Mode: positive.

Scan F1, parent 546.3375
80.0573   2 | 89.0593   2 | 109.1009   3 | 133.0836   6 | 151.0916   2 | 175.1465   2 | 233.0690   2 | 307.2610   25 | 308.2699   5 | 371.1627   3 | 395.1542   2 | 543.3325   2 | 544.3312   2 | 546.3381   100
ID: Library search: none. Formula: undetermined. Low-mass fragments fit 109.1009 C8H13+, 89.0593 C4H9O2+. It comes off at 409 s.

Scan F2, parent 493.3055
307.2620   8 <C20H35O2+> | 491.2980   5 | 493.3047   100
ID: Ion formula probably C30H41N2O4+. A better scan would help confirm this. Confidence 0.70. It comes off at 478 s.

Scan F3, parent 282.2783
69.0695   51 <C5H9+> | 81.0688   42 <C6H9+> | 83.0848   100 <C6H11+> | 93.0686   57 | 95.0847   54 <C7H11+> | 97.0641   52 <C6H9O+> | 97.1004   68 <C7H13+> | 100.0745   49 | 107.0846   61 <C8H11+> | 109.0995   31 | 111.0796   37 <C7H11O+> | 114.0900   46 | 121.0999   58 | 125.0947   35 | 135.1158   71 <C10H15+> | 149.1309   49 | 240.2677   45 <C16H34N+ loss of C2H2O> | 282.2783   45 <precursor>
ID: A weak lead: FA 18:1 amide, C18H35NO, [M+H]+. Confidence 0.51. It comes off at 482 s.

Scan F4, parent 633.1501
80.9479   4 | 184.8885   5 | 225.0423   5 <C10H10ClN2O2+> | 357.0697   11 | 633.1508   100 <precursor>
ID: Ion formula probably C33H31Cl2N4O3S+. A better scan would help confirm this. Confidence 0.70. It comes off at 539 s.
Structure candidates for C33H30Cl2N4O3S [M+H]+, most likely first: Cc1cc(C)c(C2C(C#N)=C(N)N(c3ccc(Cl)c([N+](=O)[O-])c3)C3=C2C(=O)CC(C)(C)C3)cc1CSc1ccc(Cl)cc1 (0.08); Cc1cc(CSc2ccc(Cl)cc2)c(C)c(C2C(C#N)=C(N)N(c3cc([N+](=O)[O-])ccc3Cl)C3=C2C(=O)CC(C)(C)C3)c1 (0.04); Cc1cc(C)c(C2C(C#N)=C(N)N(c3cc([N+](=O)[O-])ccc3Cl)C3=C2C(=O)CC(C)(C)C3)cc1CSc1ccc(Cl)cc1 (0.04); Cc1cc(C)c(C2C(C#N)=C(N)N(c3ccc(Cl)cc3[N+](=O)[O-])C3=C2C(=O)CC(C)(C)C3)cc1CSc1ccc(Cl)cc1 (0.03); Cc1cc(CSc2ccc(Cl)cc2)c(C)c(C2C(C#N)=C(N)N(c3ccc(Cl)c([N+](=O)[O-])c3)C3=C2C(=O)CC(C)(C)C3)c1 (0.03); something else (0.78)

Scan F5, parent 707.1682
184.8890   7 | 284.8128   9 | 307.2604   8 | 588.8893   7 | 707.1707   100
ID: Likely siloxane background ion. A better scan would help confirm this. Confidence 0.93. It comes off at 569 s.

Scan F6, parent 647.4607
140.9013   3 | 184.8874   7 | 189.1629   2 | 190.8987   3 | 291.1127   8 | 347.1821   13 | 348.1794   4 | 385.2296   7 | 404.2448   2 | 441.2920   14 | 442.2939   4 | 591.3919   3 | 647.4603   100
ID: Ion formula C42H64O3P+; adduct and structure open. A better scan would help confirm this. It comes off at 602 s.

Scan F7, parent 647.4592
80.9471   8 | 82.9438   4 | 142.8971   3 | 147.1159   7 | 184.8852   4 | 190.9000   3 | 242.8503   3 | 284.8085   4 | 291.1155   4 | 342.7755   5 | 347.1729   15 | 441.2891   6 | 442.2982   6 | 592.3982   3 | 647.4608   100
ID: Ion formula C42H64O3P+; adduct and structure open. A better scan would help confirm this. It comes off at 603 s.

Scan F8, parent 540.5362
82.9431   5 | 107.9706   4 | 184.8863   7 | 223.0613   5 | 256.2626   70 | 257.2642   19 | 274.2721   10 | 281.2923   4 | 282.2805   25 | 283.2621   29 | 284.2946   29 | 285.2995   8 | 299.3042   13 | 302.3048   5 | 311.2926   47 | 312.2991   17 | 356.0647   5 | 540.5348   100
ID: Ion formula C34H70NO3+; adduct and structure open. A better scan would help confirm this. It comes off at 605 s.

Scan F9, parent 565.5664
107.9642   2 | 281.2930   16 | 282.2791   100 <C18H36NO+> | 283.2822   19 | 284.2896   3 | 284.8161   3 | 299.3042   19 <C18H39N2O+> | 300.3081   4 | 309.3251   18 <C20H41N2+> | 310.3112   89 | 311.3125   21 | 312.3279   3 | 327.3365   21 <C20H43N2O+> | 328.3412   4 | 523.2186   4 | 525.2202   4 | 563.3734   4 | 565.5663   9 <precursor>
ID: [M+H]+ of C36H72N2O2; probably N-[2-(hexadecanoylamino)ethyl]octadecanamide, CCCCCCCCCCCCCCCCCC(=O)NCCNC(=O)CCCCCCCCCCCCCCC or a near isomer. Class: Fatty Acyls. Confidence 0.73. It comes off at 621 s.
Structure candidates for C36H72N2O2 [M+H]+, most likely first: N-[2-(hexadecanoylamino)ethyl]octadecanamide, CCCCCCCCCCCCCCCCCC(=O)NCCNC(=O)CCCCCCCCCCCCCCC (0.73); something else (0.27)

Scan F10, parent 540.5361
80.9479   8 | 256.2633   50 <C16H34NO+> | 257.2650   13 | 274.2761   6 | 282.2784   31 <C18H36NO+> | 283.2629   42 <C18H35O2+> | 284.2941   37 <C18H38NO+> | 285.2990   10 | 311.2918   56 | 312.3001   9 | 537.2545   5 | 540.5340   100 <precursor>
ID: Ion formula C34H70NO3+; adduct and structure open. Confidence 0.99. It comes off at 636 s.

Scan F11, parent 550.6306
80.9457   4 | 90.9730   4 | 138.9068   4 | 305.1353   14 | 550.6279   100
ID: Likely inorganic or metal-containing ion. Confidence 0.65. It comes off at 644 s.

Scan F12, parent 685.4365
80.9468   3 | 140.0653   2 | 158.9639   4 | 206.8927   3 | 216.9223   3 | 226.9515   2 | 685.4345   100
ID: Ion formula C42H63NaO4P+; adduct and structure open. This ion alone may not settle the call. It comes off at 662 s.

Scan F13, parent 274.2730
88.0756   7 <C4H10NO+> | 106.0885   5 | 254.2459   13 | 256.2624   12 <C16H34NO+ loss of H2O> | 274.2739   100 <precursor>
ID: Ion formula probably C16H36NO2+. A better scan would help confirm this. Confidence 0.75. It comes off at 671 s.
Structure candidates, most likely first: Palmitic acid, CCCCCCCCCCCCCCCC(=O)O as [M+NH4]+ (0.30); Lauryldiethanolamine, CCCCCCCCCCCCN(CCO)CCO as [M+H]+ (0.13); Methyl pentadecanoate, CCCCCCCCCCCCCCC(=O)OC as [M+NH4]+ (0.04); something else (0.53)

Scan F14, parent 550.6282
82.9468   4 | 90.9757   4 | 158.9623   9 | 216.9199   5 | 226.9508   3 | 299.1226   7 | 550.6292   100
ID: Likely inorganic or metal-containing ion. Confidence 0.80. It comes off at 697 s.

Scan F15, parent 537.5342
256.2615   5 | 281.2953   20 <C18H37N2+> | 282.2780   100 <C18H36NO+> | 283.2812   16 | 284.2895   3 | 299.3042   19 <C18H39N2O+> | 300.3079   3 | 311.2924   2 | 537.5319   3 <precursor>
ID: [M+H]+ of C34H68N2O2; a weak lead is N-[2-(hexadecanoylamino)ethyl]hexadecanamide, CCCCCCCCCCCCCCCC(=O)NCCNC(=O)CCCCCCCCCCCCCCC or something close to it. Class: Fatty Acyls. Confidence 0.68. It comes off at 706 s.
Structure candidates for C34H68N2O2 [M+H]+, most likely first: N-[2-(hexadecanoylamino)ethyl]hexadecanamide, CCCCCCCCCCCCCCCC(=O)NCCNC(=O)CCCCCCCCCCCCCCC (0.68); something else (0.32)

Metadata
Source given for the study: Marine Sediment
Acquired on: impact
Extract: 50% methanol
Material: marine reef sediment
Method: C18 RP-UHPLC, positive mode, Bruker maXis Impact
Study: SEED Sediment Samples Dec 2018
MassIVE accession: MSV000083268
